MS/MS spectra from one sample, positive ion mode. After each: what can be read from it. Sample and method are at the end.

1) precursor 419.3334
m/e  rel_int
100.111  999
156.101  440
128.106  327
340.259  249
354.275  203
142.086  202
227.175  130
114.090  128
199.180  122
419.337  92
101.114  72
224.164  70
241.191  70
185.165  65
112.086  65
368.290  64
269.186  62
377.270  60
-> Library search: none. Candidate ion formulas, none certain: C24H43N4O2+ (score 0.08, explains 87%). Low-mass fragments fit 100.111 C6H14N+. Retention 396 s.

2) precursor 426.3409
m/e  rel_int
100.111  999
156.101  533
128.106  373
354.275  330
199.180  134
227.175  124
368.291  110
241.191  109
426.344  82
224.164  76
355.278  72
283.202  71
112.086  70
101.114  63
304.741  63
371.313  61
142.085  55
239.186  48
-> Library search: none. No formula scored well. Low-mass fragments fit 100.111 C6H14N+. Retention 405 s.

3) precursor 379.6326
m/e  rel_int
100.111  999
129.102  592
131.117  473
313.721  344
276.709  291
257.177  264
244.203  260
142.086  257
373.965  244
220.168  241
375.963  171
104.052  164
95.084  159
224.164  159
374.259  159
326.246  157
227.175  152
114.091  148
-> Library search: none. No formula scored well. Low-mass fragments fit 100.111 C6H14N+. Retention 408 s.

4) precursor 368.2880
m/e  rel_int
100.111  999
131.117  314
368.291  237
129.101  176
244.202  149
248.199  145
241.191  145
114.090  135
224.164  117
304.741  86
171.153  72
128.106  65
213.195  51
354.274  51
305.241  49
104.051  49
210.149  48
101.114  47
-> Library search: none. Candidate ion formulas, none certain: C20H38N3O3+ (score 0.31, explains 82%). Low-mass fragments fit 100.111 C6H14N+. Retention 410 s.

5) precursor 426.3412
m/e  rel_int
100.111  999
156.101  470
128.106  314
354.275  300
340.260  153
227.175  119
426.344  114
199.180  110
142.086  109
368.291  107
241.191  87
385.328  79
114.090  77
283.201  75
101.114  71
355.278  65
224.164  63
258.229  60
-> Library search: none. No formula scored well. Low-mass fragments fit 100.111 C6H14N+. Retention 411 s.

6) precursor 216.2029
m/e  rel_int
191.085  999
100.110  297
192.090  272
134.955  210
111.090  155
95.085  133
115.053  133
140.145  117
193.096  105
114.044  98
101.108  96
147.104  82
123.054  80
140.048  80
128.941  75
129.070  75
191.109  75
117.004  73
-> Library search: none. No formula scored well. Low-mass fragments fit 100.110 C6H14N+. Retention 412 s.

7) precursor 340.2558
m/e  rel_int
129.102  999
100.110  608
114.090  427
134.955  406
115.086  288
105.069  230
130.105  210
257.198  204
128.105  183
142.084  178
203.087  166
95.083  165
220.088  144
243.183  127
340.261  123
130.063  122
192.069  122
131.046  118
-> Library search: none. Candidate ion formulas, none certain: C18H34N3O3+ (score 0.24, explains 73%). Low-mass fragments fit 115.086 C5H11N2O+, 100.110 C6H14N+. Retention 460 s.

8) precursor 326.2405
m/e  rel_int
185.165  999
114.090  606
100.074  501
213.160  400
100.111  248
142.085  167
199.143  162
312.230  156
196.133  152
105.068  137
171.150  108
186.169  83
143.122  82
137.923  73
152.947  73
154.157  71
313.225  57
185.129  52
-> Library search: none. Candidate ion formulas, none certain: C17H32N3O3+ (score 0.31, explains 81%). Low-mass fragments fit 171.150 C9H19N2O+, 154.157 C10H20N+, 100.111 C6H14N+. Retention 469 s.

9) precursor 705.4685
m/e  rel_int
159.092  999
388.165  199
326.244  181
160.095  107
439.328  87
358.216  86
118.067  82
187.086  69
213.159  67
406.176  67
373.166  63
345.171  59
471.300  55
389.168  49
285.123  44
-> C37H65N6O5S+; most likely C37H64N6O5S as [M+H]+. No structure assigned. A better scan would help confirm this. Retention 471 s.
Annotated peaks: 118.067: C5H12NS+ | 159.092: C10H11N2+ | 187.086: C11H11N2O+ | 406.176: C20H28N3O4S+

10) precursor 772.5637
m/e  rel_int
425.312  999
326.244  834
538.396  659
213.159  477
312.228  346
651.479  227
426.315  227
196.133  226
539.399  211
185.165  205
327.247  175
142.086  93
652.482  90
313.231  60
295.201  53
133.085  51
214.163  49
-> [M+H]+ of C42H73N7O6; a weak lead is CNC(C(=O)NC(C(=O)N(C)C(C(=O)NC(C(=O)N(C)C(C(=O)N(C)C(C(=O)NCCc1ccccc1)C(C)C)C(C)C)C(C)C)C(C)C)C(C)C)C(C)C or something close to it. Likely class: Carboxylic acids and derivatives. Retention 494 s.
Possible structures for C42H73N7O6 [M+H]+ (probability): 15% CNC(C(=O)NC(C(=O)N(C)C(C(=O)NC(C(=O)N(C)C(C(=O)N(C)C(C(=O)NCCc1ccccc1)C(C)C)C(C)C)C(C)C)C(C)C)C(C)C)C(C)C | 5% CC(C)C(N)C(=O)N(C)C(C(=O)NC(C(=O)N(C)C(C(=O)N(C)C(C(=O)N(C)C(C(=O)NCCc1ccccc1)C(C)C)C(C)C)C(C)C)C(C)C)C(C)C (in silico) | 80% not listed
Annotated peaks: 185.165: C10H21N2O+ | 196.133: C11H18NO2+

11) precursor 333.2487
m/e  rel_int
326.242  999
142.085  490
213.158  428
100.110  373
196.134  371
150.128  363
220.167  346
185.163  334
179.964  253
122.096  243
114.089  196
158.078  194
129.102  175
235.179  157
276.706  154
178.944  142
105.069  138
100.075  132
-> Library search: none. No formula scored well. Low-mass fragments fit 150.128 C10H16N+, 100.110 C6H14N+. Retention 499 s.

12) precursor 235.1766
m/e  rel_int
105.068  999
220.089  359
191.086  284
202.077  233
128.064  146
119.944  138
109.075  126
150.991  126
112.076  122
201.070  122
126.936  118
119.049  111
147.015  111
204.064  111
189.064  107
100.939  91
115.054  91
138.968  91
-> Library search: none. No formula scored well. Retention 504 s.

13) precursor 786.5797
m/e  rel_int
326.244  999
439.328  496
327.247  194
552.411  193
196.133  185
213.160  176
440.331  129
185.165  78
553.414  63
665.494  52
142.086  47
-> [M+H]+ of C43H75N7O6; a weak lead is CNC(C(=O)NC(C(=O)N(C)C(C(=O)N(C)C(C(=O)N(C)C(C(=O)N(C)C(C(=O)NCCc1ccccc1)C(C)C)C(C)C)C(C)C)C(C)C)C(C)C)C(C)C or something close to it. Likely class: Carboxylic acids and derivatives. Retention 506 s.
Possible structures for C43H75N7O6 [M+H]+ (probability): 33% CNC(C(=O)NC(C(=O)N(C)C(C(=O)N(C)C(C(=O)N(C)C(C(=O)N(C)C(C(=O)NCCc1ccccc1)C(C)C)C(C)C)C(C)C)C(C)C)C(C)C)C(C)C | 4% CC(C)C(N)C(=O)N(C)C(C(=O)N(C)C(C(=O)N(C)C(C(=O)N(C)C(C(=O)N(C)C(C(=O)NCCc1ccccc1)C(C)C)C(C)C)C(C)C)C(C)C)C(C)C (in silico) | 63% not listed
Annotated peaks: 185.165: C10H21N2O+ | 196.133: C11H18NO2+

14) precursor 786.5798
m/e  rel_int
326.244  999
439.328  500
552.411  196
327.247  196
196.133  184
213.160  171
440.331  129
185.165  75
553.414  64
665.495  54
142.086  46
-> [M+H]+ of C43H75N7O6; a weak lead is CNC(C(=O)NC(C(=O)N(C)C(C(=O)N(C)C(C(=O)N(C)C(C(=O)N(C)C(C(=O)NCCc1ccccc1)C(C)C)C(C)C)C(C)C)C(C)C)C(C)C)C(C)C or something close to it. Likely class: Carboxylic acids and derivatives. Retention 506 s.
Possible structures for C43H75N7O6 [M+H]+ (probability): 33% CNC(C(=O)NC(C(=O)N(C)C(C(=O)N(C)C(C(=O)N(C)C(C(=O)N(C)C(C(=O)NCCc1ccccc1)C(C)C)C(C)C)C(C)C)C(C)C)C(C)C)C(C)C | 4% CC(C)C(N)C(=O)N(C)C(C(=O)N(C)C(C(=O)N(C)C(C(=O)N(C)C(C(=O)N(C)C(C(=O)NCCc1ccccc1)C(C)C)C(C)C)C(C)C)C(C)C)C(C)C (in silico) | 63% not listed
Annotated peaks: 185.165: C10H21N2O+ | 196.133: C11H18NO2+

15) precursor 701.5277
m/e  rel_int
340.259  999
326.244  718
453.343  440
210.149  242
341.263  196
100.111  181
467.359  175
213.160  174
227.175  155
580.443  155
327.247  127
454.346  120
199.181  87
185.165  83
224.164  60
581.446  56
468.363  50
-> Likely Rhabdopeptide 700.5, CNC(C(=O)N(C)C(CC(C)C)C(=O)N(C)C(C(=O)N(C)C(C(=O)N(C)C(C(=O)NCCc1ccccc1)C(C)C)C(C)C)C(C)C)C(C)C or a close isomer (C39H68N6O5, [M+H]+). Likely class: Carboxylic acids and derivatives. Retention 509 s.
Annotated peaks: 100.111: C6H14N+ | 185.165: C10H21N2O+ | 199.181: C11H23N2O+ | 210.149: C12H20NO2+ | 224.164: C13H22NO2+ | 227.175: C12H23N2O2+

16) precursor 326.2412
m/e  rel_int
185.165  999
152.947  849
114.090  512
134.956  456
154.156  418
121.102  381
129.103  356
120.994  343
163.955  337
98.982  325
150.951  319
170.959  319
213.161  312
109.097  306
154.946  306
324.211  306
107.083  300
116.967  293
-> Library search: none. No formula scored well. Low-mass fragments fit 154.156 C10H20N+, 129.103 C6H13N2O+, 121.102 C9H13+. Retention 510 s.

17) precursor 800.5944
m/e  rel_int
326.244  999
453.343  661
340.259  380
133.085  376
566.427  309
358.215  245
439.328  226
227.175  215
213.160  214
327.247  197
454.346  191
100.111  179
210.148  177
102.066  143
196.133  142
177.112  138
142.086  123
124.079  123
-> C44H78N7O6+; most likely C44H77N7O6 as [M+H]+. No structure assigned. Retention 516 s.
Possible structures for C44H77N7O6 [M+H]+ (probability): 15% Rhabdopeptide 5, CNC(CC(C)C)C(=O)N(C)C(C(=O)NC(C(=O)N(C)C(C(=O)N(C)C(C(=O)N(C)C(C(=O)NCCc1ccccc1)C(C)C)C(C)C)C(C)C)C(C)C)C(C)C | 5% CNC(CC(C)C)C(=O)NC(C(=O)N(C)C(C(=O)N(C)C(C(=O)N(C)C(C(=O)N(C)C(C(=O)NCCc1ccccc1)C(C)C)C(C)C)C(C)C)C(C)C)C(C)C | 5% CC(C)C(NC(=O)C(C(C)C)N(C)C)C(=O)N(C)C(C(=O)N(C)C(C(=O)N(C)C(C(=O)N(C)C(C(=O)NCCc1ccccc1)C(C)C)C(C)C)C(C)C)C(C)C (in silico) | 75% not listed
Annotated peaks: 100.111: C6H14N+ | 102.066: C3H8N3O+ | 196.133: C11H18NO2+ | 210.148: C12H20NO2+ | 227.175: C12H23N2O2+

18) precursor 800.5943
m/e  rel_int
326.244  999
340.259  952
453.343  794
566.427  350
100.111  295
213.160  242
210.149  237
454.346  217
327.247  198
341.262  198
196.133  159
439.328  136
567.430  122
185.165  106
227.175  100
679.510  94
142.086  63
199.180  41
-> C44H78N7O6+; most likely C44H77N7O6 as [M+H]+. No structure assigned. Retention 522 s.
Possible structures for C44H77N7O6 [M+H]+ (probability): 15% Rhabdopeptide 5, CNC(CC(C)C)C(=O)N(C)C(C(=O)NC(C(=O)N(C)C(C(=O)N(C)C(C(=O)N(C)C(C(=O)NCCc1ccccc1)C(C)C)C(C)C)C(C)C)C(C)C)C(C)C | 5% CNC(CC(C)C)C(=O)NC(C(=O)N(C)C(C(=O)N(C)C(C(=O)N(C)C(C(=O)N(C)C(C(=O)NCCc1ccccc1)C(C)C)C(C)C)C(C)C)C(C)C)C(C)C | 5% CC(C)C(NC(=O)C(C(C)C)N(C)C)C(=O)N(C)C(C(=O)N(C)C(C(=O)N(C)C(C(=O)N(C)C(C(=O)NCCc1ccccc1)C(C)C)C(C)C)C(C)C)C(C)C (in silico) | 75% not listed
Annotated peaks: 100.111: C6H14N+ | 185.165: C10H21N2O+ | 196.133: C11H18NO2+ | 199.180: C11H23N2O+ | 210.149: C12H20NO2+ | 227.175: C12H23N2O2+

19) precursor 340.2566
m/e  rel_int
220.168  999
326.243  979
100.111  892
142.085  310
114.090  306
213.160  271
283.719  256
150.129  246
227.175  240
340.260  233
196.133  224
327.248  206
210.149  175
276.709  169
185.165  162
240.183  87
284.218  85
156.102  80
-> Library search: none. Candidate ion formulas, none certain: C18H34N3O3+ (score 0.25, explains 83%). Low-mass fragments fit 100.111 C6H14N+. Retention 528 s.

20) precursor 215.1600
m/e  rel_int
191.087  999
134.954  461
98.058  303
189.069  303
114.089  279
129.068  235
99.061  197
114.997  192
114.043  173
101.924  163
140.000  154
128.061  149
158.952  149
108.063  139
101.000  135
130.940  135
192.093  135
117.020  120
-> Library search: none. No formula scored well. Retention 531 s.

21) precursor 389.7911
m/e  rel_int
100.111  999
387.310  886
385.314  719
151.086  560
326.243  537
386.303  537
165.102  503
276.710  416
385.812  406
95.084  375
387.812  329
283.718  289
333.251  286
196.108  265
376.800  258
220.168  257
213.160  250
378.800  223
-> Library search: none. No formula scored well. Low-mass fragments fit 100.111 C6H14N+. Retention 533 s.

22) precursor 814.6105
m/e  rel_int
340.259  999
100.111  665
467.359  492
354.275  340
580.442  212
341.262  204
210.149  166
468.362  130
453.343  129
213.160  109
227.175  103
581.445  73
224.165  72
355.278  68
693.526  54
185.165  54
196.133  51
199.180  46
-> Ion formula probably C45H80N7O6+. Retention 536 s.
Annotated peaks: 100.111: C6H14N+ | 185.165: C10H21N2O+ | 196.133: C11H18NO2+ | 199.180: C11H23N2O+ | 210.149: C12H20NO2+ | 224.165: C13H22NO2+

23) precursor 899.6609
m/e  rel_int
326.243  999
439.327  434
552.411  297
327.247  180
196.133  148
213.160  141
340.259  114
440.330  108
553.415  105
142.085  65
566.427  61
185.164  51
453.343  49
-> [M+H]+ of C49H86N8O7; a weak lead is CNC(C(=O)NC(C(=O)N(C)C(C(=O)N(C)C(C(=O)N(C)C(C(=O)N(C)C(C(=O)N(C)C(C(=O)NCCc1ccccc1)C(C)C)C(C)C)C(C)C)C(C)C)C(C)C)C(C)C)C(C)C or something close to it. Retention 537 s.
Possible structures for C49H86N8O7 [M+H]+ (probability): 64% CNC(C(=O)NC(C(=O)N(C)C(C(=O)N(C)C(C(=O)N(C)C(C(=O)N(C)C(C(=O)N(C)C(C(=O)NCCc1ccccc1)C(C)C)C(C)C)C(C)C)C(C)C)C(C)C)C(C)C)C(C)C | 36% not listed
Annotated peaks: 185.164: C10H21N2O+ | 196.133: C11H18NO2+

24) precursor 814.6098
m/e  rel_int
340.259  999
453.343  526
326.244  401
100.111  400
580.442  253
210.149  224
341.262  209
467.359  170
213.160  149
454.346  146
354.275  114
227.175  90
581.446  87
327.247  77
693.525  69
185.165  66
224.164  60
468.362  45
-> Ion formula probably C45H80N7O6+. Retention 539 s.
Annotated peaks: 100.111: C6H14N+ | 185.165: C10H21N2O+ | 210.149: C12H20NO2+ | 224.164: C13H22NO2+ | 227.175: C12H23N2O2+

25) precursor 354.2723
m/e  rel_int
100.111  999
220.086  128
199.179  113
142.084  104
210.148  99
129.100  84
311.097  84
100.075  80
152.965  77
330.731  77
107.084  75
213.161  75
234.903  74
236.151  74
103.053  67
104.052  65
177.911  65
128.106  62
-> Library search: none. Candidate ion formulas, none certain: C19H36N3O3+ (score 0.18, explains 65%). Low-mass fragments fit 100.111 C6H14N+. Retention 541 s.

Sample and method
Sample origin: Photorhabdus or Xenorhabdus
MS platform: impact
Preparation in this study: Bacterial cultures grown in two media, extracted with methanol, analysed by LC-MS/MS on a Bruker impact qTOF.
Extract: methanol
Method: Bruker impact qTOF LC-MS/MS
Material: bacterial culture extract
Project: PhotoXeno Thai screen
Keywords: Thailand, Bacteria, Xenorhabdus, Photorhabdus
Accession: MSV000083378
